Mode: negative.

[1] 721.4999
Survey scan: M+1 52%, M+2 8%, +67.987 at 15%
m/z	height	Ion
721.505	999	precursor
241.218	490	C15H29O2-
269.249	470	C17H33O2-
255.233	89	C16H31O2-
484.368	43
82.891	42
89.966	41
316.879	41
253.266	40
160.937	40
Result: Likely formula C38H75O10P ([M-H]-, ion C38H74O10P-). Elutes at 5.7 min. CE 35.

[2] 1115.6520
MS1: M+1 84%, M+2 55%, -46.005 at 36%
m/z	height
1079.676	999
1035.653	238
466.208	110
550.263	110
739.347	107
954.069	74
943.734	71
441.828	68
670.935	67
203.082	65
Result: Losses from the precursor: HCl to 1079.676. Elutes at 5.1 min. CE 35.

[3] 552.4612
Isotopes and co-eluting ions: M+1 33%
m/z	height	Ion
310.237	999	C18H32NO3-
241.215	182	C15H29O2-
345.713	144
260.296	130
122.896	124
Result: Likely formula C33H63NO5 ([M-H]-, ion C33H62NO5-). Elutes at 4.8 min. CE 35.
Ranked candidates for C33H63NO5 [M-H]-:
- Topostin B-553, CCCCCCCCCCCCCC(CC(=O)NCC(=O)O)OC(=O)CCCCCCCCCCCC(C)C: 27%
- NAGly 15:0/16:0, CCCCCCCCCCCCCCC(=O)OC(CCCCCCCC)CCCCCCC(=O)NCC(=O)O: 21%
- CC(C)CCCCCCCCCCCC(=O)OC(CCCCCCCCCCC(C)C)CC(=O)NCC(=O)O: 4%
- not listed: 48%

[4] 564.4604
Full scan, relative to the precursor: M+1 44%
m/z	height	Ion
324.253	999	C19H34NO3-
280.263	183	C18H34NO-
101.933	160
482.974	159
226.137	150
435.177	146
549.418	145
202.008	142
503.993	131
74.024	128	C2H4NO2-
Result: Ion formula probably C34H62NO5-. Elutes at 4.6 min. CE 35.
Ranked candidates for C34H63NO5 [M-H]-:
- CC(C)CCCCCCCC=CCCC(=O)OC(CCCCCCCCCCCC(C)C)CC(=O)NCC(=O)O: 43%
- CCCCCC=CCCCCCCCC(=O)OC(CCCCCCCC)CCCCCCCC(=O)NCC(=O)O: 6%
- not listed: 51%

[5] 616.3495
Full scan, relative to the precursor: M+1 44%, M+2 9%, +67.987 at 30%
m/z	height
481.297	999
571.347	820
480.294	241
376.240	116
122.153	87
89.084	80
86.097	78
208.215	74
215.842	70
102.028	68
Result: Tentative formulas, best first: C34H50NO9-, score 0.39. Elutes at 5.7 min. CE 35.

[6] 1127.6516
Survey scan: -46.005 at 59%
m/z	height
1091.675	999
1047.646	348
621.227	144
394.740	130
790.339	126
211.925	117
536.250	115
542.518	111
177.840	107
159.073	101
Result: Losses from the precursor: HCl to 1091.675. Elutes at 4.9 min. CE 35.

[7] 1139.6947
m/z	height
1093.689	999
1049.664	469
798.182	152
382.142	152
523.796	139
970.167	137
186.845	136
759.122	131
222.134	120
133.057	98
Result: Losses from the precursor: CH2O2 to 1093.689. Elutes at 5.5 min. CE 35.

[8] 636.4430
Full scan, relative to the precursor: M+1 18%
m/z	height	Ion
112.985	999	C2H2NaO4-
526.295	162
109.872	157
204.160	157	C10H22NO3-
499.169	153
285.796	152
254.054	144
Result: Ion formula probably C34H63NNaO8-. This ion alone may not settle the call. Elutes at 5.7 min. CE 35.

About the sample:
Organism: Homo sapiens
MS platform: Obitrap ID-X Tribrid
Time: 219 days post-mortem
Material: tibial bone
Decomposition stage: Skeletonised
Method: HILIC, negative ESI, metabolomics
Clinical group: deceased body donor
Project: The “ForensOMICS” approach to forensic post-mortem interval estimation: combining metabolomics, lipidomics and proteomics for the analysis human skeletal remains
